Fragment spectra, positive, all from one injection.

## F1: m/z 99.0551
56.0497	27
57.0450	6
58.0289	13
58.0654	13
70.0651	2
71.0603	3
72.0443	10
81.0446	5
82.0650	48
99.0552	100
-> Ion C4H7N2O+, likely [M+H]+ of C4H6N2O; structure open. RT = 261 s.
Fragment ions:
56.0497 = C3H6N+ (loss of HNCO)
57.0450 = C2H5N2+ (loss of C2H2O)
58.0289 = C2H4NO+ (loss of C2H3N)
71.0603 = C3H7N2+ (loss of CO)
72.0443 = C3H6NO+ (loss of HCN)
81.0446 = C4H5N2+ (loss of H2O)
99.0552 = C4H7N2O+ precursor

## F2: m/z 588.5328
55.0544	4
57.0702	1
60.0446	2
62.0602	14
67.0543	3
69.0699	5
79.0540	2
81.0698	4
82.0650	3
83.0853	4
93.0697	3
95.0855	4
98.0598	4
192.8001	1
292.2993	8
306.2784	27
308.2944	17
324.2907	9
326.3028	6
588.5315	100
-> Ion C38H70NO3+, likely [M+H]+ of C38H69NO3; structure open. Class: Fatty Acyls. RT = 254 s.
Fragment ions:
55.0544 = C4H7+
57.0702 = C4H9+
60.0446 = C2H6NO+
62.0602 = C2H8NO+
67.0543 = C5H7+
69.0699 = C5H9+
79.0540 = C6H7+
81.0698 = C6H9+
82.0650 = C5H8N+
83.0853 = C6H11+
93.0697 = C7H9+
95.0855 = C7H11+
98.0598 = C5H8NO+
292.2993 = C20H38N+
306.2784 = C20H36NO+
308.2944 = C20H38NO+
588.5315 = C38H70NO3+ precursor
Ranked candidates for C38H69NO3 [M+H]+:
CCCCCC=CCC=CCCCCCCCC(=O)NCCOC(=O)CCCCCCCC=CCCCCCCCC (in silico) (19%)
something else (81%)

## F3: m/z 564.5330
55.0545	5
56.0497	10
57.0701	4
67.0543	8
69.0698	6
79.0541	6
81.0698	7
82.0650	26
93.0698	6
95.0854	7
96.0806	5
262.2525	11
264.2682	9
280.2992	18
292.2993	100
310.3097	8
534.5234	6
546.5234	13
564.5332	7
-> Tentatively the lipid Cer 36:2;O2 (C36H69NO3, [M+H]+). RT = 249 s.
Fragment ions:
55.0545 = C4H7+
56.0497 = C3H6N+
57.0701 = C4H9+
67.0543 = C5H7+
69.0698 = C5H9+
79.0541 = C6H7+
81.0698 = C6H9+
82.0650 = C5H8N+
93.0698 = C7H9+
95.0854 = C7H11+
96.0806 = C6H10N+
262.2525 = C18H32N+
264.2682 = C18H34N+
280.2992 = C19H38N+
292.2993 = C20H38N+
310.3097 = C20H40NO+
534.5234 = C35H68NO2+ (loss of CH2O)
546.5234 = C36H68NO2+ (loss of H2O)
564.5332 = C36H70NO3+ precursor

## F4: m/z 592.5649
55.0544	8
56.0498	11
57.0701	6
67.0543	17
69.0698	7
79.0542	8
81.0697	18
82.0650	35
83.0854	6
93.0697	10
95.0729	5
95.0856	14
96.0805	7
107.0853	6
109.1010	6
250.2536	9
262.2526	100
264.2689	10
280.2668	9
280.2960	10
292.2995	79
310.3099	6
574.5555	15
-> Tentatively the lipid Cer 38:2;O2 (C38H73NO3, [M+H]+). RT = 255 s.
Fragment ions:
55.0544 = C4H7+
56.0498 = C3H6N+
57.0701 = C4H9+
67.0543 = C5H7+
69.0698 = C5H9+
79.0542 = C6H7+
81.0697 = C6H9+
82.0650 = C5H8N+
83.0854 = C6H11+
93.0697 = C7H9+
95.0856 = C7H11+
96.0805 = C6H10N+
107.0853 = C8H11+
109.1010 = C8H13+
262.2526 = C18H32N+
264.2689 = C18H34N+
292.2995 = C20H38N+
310.3099 = C20H40NO+
574.5555 = C38H72NO2+ (loss of H2O)

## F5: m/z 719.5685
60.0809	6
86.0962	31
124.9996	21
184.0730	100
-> Ion C39H80N2O7P+, likely [M+H]+ of C39H79N2O7P; structure open. RT = 251 s.
Fragment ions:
60.0809 = C3H10N+
86.0962 = C5H12N+
124.9996 = C2H6O4P+
184.0730 = C5H15NO4P+

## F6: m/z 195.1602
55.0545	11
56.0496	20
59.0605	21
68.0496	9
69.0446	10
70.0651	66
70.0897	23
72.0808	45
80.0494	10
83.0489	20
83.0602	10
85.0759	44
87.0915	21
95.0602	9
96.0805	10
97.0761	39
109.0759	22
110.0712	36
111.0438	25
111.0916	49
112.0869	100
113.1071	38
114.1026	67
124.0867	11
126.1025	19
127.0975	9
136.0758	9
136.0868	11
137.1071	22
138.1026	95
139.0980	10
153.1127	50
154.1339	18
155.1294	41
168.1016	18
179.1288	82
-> Ion formula probably C10H19N4+. RT = 254 s.
Fragment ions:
55.0545 = C4H7+
56.0496 = C3H6N+
59.0605 = C2H7N2+
68.0496 = C4H6N+
69.0446 = C3H5N2+
70.0651 = C4H8N+
72.0808 = C4H10N+
80.0494 = C5H6N+
83.0602 = C4H7N2+
85.0759 = C4H9N2+
87.0915 = C4H11N2+
95.0602 = C5H7N2+
96.0805 = C6H10N+ (loss of C4H9N3)
97.0761 = C5H9N2+ (loss of C5H10N2)
109.0759 = C6H9N2+ (loss of C4H10N2)
110.0712 = C5H8N3+ (loss of C5H11N)
111.0916 = C6H11N2+ (loss of C4H8N2)
112.0869 = C5H10N3+ (loss of C5H9N)
113.1071 = C6H13N2+ (loss of C4H6N2)
114.1026 = C5H12N3+ (loss of C5H7N)
124.0867 = C6H10N3+ (loss of C4H9N)
126.1025 = C6H12N3+ (loss of C4H7N)
127.0975 = C5H11N4+ (loss of C5H8)
136.0868 = C7H10N3+ (loss of C3H9N)
137.1071 = C8H13N2+ (loss of C2H6N2)
138.1026 = C7H12N3+ (loss of C3H7N)
139.0980 = C6H11N4+ (loss of C4H8)
153.1127 = C7H13N4+ (loss of C3H6)
154.1339 = C8H16N3+ (loss of C2H3N)
155.1294 = C7H15N4+ (loss of C3H4)
179.1288 = C9H15N4+ (loss of CH4)

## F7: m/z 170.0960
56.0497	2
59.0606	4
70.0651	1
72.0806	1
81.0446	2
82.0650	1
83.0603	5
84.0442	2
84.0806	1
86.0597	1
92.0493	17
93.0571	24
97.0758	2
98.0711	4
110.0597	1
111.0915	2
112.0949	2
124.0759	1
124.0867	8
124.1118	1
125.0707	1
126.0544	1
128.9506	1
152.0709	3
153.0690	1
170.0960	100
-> Composition C12H12N+; not identified further. This scan alone may not settle the call. RT = 260 s.
Fragment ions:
56.0497 = C3H6N+
70.0651 = C4H8N+
82.0650 = C5H8N+ (loss of C7H4)
92.0493 = C6H6N+ (loss of C6H6)
93.0571 = C6H7N+•
153.0690 = C12H9+ (loss of NH3)
170.0960 = C12H12N+ precursor

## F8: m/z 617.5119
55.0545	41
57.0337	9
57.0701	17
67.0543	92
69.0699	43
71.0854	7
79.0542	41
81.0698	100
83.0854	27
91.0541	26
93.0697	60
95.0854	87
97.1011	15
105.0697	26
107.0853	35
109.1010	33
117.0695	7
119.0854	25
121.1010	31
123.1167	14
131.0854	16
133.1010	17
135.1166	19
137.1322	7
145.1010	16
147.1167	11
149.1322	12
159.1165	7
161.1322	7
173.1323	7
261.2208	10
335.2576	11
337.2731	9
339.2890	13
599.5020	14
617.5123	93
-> Ion formula probably C39H69O5+. RT = 250 s.
Fragment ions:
55.0545 = C4H7+
57.0337 = C3H5O+
57.0701 = C4H9+
67.0543 = C5H7+
69.0699 = C5H9+
71.0854 = C5H11+
79.0542 = C6H7+
81.0698 = C6H9+
83.0854 = C6H11+
91.0541 = C7H7+
93.0697 = C7H9+
95.0854 = C7H11+
97.1011 = C7H13+
105.0697 = C8H9+
107.0853 = C8H11+
109.1010 = C8H13+
117.0695 = C9H9+
119.0854 = C9H11+
121.1010 = C9H13+
123.1167 = C9H15+
131.0854 = C10H11+
133.1010 = C10H13+
135.1166 = C10H15+
137.1322 = C10H17+
145.1010 = C11H13+
147.1167 = C11H15+
149.1322 = C11H17+
159.1165 = C12H15+
161.1322 = C12H17+
173.1323 = C13H17+
261.2208 = C18H29O+
335.2576 = C21H35O3+
337.2731 = C21H37O3+
339.2890 = C21H39O3+
599.5020 = C39H67O4+ (loss of H2O)
617.5123 = C39H69O5+ precursor

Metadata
Sample origin: Mus musculus
MS platform: Q Exactive
Sample: health: uninfected; material: stomach tissue; time: 89 days; method: C8 reverse phase, positive ESI, Q Exactive Plus, ddMS2; stomach position: middle
Dataset: Mice GIMap Stomach Positive
